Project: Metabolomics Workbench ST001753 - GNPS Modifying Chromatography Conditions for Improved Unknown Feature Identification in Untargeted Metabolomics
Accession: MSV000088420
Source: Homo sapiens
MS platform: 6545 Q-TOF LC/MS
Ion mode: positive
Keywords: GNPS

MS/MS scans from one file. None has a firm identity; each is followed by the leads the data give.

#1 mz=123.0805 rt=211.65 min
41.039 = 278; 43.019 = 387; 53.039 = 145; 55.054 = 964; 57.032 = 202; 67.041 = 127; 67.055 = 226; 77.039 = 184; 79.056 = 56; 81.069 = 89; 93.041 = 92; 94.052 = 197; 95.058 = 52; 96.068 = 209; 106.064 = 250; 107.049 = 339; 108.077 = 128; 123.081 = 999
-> C8H11O+; most likely C8H10O as [M+H]+. No structure assigned. Confidence 0.72.
Candidates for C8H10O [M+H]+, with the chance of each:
  4-methylhepta-1,3,5-trien-1-one, CC=CC(C)=CC=C=O: 0.06
  1-[(1S,2S)-2-prop-1-ynylcyclopropyl]ethanone, CC#CC1CC1C(C)=O: 0.04
  other: 0.90
Peak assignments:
  m/z 41.039 C3H5+ (loss of C5H6O)
  m/z 43.019 C2H3O+ (loss of C6H8)
  m/z 53.039 C4H5+ (loss of C4H6O)
  m/z 55.054 C4H7+ (loss of C4H4O)
  m/z 57.032 C3H5O+ (loss of C5H6)
  m/z 67.055 C5H7+ (loss of C3H4O)
  m/z 77.039 C6H5+ (loss of C2H6O)
  m/z 81.069 C6H9+ (loss of C2H2O)
  m/z 107.049 C7H7O+ (loss of CH4)
  m/z 123.081 precursor

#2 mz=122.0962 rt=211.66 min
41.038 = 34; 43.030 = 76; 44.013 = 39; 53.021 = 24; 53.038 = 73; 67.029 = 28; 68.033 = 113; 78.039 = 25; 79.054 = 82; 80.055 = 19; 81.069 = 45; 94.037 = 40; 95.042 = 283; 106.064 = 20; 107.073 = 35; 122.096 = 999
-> C8H12N+; most likely C8H11N as [M+H]+. No structure assigned.

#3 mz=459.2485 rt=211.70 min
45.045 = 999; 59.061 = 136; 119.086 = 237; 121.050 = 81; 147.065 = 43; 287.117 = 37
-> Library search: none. No confident formula. Small ions: 119.086 C9H11+, 59.061 C2H7N2+.

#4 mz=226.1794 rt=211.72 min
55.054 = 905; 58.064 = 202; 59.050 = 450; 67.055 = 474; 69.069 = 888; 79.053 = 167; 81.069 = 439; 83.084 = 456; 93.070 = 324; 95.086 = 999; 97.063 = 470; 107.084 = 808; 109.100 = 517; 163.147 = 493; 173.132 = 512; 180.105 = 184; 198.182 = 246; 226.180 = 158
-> C13H24NO2+; most likely C13H23NO2 as [M+H]+. No structure assigned. Confidence 0.77.
Peak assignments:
  m/z 55.054 C4H7+ (loss of C9H17NO2)
  m/z 58.064 C3H8N+ (loss of C10H16O2)
  m/z 59.050 C3H7O+ (loss of C10H17NO)
  m/z 67.055 C5H7+ (loss of C8H17NO2)
  m/z 69.069 C5H9+ (loss of C8H15NO2)
  m/z 81.069 C6H9+ (loss of C7H15NO2)
  m/z 83.084 C6H11+ (loss of C7H13NO2)
  m/z 93.070 C7H9+ (loss of C6H15NO2)
  m/z 95.086 C7H11+ (loss of C6H13NO2)
  m/z 107.084 C8H11+ (loss of C5H13NO2)
  m/z 109.100 C8H13+ (loss of C5H11NO2)
  m/z 173.132 C13H17+ (loss of 2 H2O + NH3)
  m/z 226.180 precursor

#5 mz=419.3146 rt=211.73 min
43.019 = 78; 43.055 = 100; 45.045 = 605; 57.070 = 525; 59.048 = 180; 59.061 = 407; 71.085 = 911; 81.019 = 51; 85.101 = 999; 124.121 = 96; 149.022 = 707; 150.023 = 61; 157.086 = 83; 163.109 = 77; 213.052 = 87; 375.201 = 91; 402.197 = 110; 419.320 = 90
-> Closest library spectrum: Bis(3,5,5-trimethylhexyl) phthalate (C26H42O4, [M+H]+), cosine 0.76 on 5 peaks; too weak to name it. No confident formula. Small ions: 85.101 C6H13+, 71.085 C5H11+, 59.061 C2H7N2+, 59.048 C3H7O+, 57.070 C4H9+, 43.055 C3H7+, 43.019 C2H3O+.

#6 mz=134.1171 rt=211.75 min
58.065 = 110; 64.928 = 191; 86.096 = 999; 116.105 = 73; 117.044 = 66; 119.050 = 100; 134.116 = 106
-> Ion formula probably C6H16NO2+. This spectrum alone may not be enough to confirm it. Confidence 0.84.
Peak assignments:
  m/z 58.065 C3H8N+ (loss of C3H8O2)
  m/z 86.096 C5H12N+ (loss of CH4O2)
  m/z 134.116 precursor

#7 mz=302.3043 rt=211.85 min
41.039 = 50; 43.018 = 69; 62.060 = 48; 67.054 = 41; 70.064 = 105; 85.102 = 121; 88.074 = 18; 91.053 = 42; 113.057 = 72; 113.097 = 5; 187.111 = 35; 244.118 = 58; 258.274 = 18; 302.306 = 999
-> Tentatively 2,2'-(Tetradecylimino)diethanol, CCCCCCCCCCCCCCN(CCO)CCO or a related isomer (C18H39NO2, [M+H]+). Confidence 0.62.
Candidates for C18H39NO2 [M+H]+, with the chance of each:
  2,2'-(Tetradecylimino)diethanol, CCCCCCCCCCCCCCN(CCO)CCO: 0.50
  other: 0.50
Peak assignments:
  m/z 41.039 C3H5+
  m/z 43.018 C2H3O+
  m/z 62.060 C2H8NO+
  m/z 67.054 C5H7+
  m/z 70.064 C4H8N+
  m/z 85.102 C6H13+
  m/z 113.097 C7H13O+ (loss of C11H27NO)
  m/z 302.306 precursor

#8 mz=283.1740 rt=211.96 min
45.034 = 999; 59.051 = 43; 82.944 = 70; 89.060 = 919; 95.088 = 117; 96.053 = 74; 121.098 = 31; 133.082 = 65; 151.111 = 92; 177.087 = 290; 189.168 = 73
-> Tentatively Hexaethylene glycol, OCCOCCOCCOCCOCCOCCO (C12H26O7, [M+H]+). This ion alone may not settle the call. Confidence 0.53.
Peak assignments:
  m/z 45.034 C2H5O+
  m/z 89.060 C4H9O2+ (loss of C8H18O5)
  m/z 151.111 C10H15O+ (loss of C2H12O6)

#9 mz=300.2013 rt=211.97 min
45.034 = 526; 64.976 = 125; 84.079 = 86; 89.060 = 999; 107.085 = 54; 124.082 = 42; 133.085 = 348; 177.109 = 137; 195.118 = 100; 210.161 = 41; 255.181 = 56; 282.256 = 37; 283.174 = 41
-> Likely Hexaethylene glycol, OCCOCCOCCOCCOCCOCCO (C12H26O7, [M+NH4]+). Confidence 0.88.
Candidates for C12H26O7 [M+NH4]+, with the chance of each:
  Hexaethylene glycol, OCCOCCOCCOCCOCCOCCO: 0.88
  other: 0.12
Peak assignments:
  m/z 45.034 C2H5O+
  m/z 89.060 C4H9O2+ (*CCOCCO)
  m/z 107.085 C8H11+ (loss of C4H19NO7)
  m/z 133.085 C6H13O3+ (*CCOCCOCCO)
  m/z 283.174 C12H27O7+ (loss of NH3)

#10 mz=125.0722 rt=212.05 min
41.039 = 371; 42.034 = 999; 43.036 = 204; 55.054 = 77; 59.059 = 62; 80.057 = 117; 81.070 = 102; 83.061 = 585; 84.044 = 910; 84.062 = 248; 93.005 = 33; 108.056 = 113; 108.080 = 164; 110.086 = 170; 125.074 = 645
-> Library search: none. No confident formula. Mass differences fit C2H2O to 83.061. Small ions: 84.044 C4H6NO+, 83.061 C4H7N2+, 81.070 C6H9+, 55.054 C4H7+, 42.034 C2H4N+, 41.039 C3H5+. Commonly read as 84.044 (glutamate or glutamine fragment), though other structures fit.

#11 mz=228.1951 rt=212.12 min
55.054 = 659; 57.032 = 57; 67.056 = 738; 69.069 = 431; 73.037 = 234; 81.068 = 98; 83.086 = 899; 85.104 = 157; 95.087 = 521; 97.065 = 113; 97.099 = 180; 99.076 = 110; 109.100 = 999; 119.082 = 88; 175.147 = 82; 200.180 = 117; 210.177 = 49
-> Composition C13H26NO2+; not identified further. This scan alone may not settle the call. Confidence 0.98.
Peak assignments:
  m/z 55.054 C4H7+ (loss of C9H19NO2)
  m/z 69.069 C5H9+ (loss of C8H17NO2)
  m/z 83.086 C6H11+ (loss of C7H15NO2)
  m/z 97.065 C6H9O+ (loss of C7H17NO)
  m/z 109.100 C8H13+ (loss of C5H13NO2)
  m/z 175.147 C13H19+ (loss of 2 H2O + NH3)

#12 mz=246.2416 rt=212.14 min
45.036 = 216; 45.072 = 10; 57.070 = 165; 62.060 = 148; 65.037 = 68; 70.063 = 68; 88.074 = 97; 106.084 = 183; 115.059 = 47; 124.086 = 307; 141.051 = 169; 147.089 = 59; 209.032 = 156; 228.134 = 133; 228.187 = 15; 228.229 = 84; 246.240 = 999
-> Ion formula probably C14H32NO2+.

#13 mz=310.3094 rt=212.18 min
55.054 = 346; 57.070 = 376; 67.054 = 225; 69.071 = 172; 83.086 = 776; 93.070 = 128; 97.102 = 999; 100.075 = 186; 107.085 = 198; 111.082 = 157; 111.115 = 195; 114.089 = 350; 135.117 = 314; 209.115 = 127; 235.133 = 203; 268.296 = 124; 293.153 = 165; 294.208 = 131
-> C20H40NO+; most likely C20H39NO as [M+H]+. No structure assigned.

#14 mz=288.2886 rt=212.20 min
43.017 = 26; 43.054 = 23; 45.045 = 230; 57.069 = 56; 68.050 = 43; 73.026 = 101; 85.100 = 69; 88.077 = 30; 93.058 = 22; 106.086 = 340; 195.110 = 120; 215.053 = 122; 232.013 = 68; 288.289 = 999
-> Composition C17H38NO2+; not identified further.

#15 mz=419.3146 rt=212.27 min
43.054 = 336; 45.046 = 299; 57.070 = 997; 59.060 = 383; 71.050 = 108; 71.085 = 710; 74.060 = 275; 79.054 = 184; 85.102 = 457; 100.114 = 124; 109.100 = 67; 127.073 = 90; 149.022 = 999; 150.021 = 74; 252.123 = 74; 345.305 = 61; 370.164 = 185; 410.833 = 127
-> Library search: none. No confident formula. Small ions: 85.102 C6H13+, 79.054 C6H7+, 74.060 C3H8NO+, 71.085 C5H11+, 59.060 C2H7N2+, 57.070 C4H9+, 43.054 C3H7+.
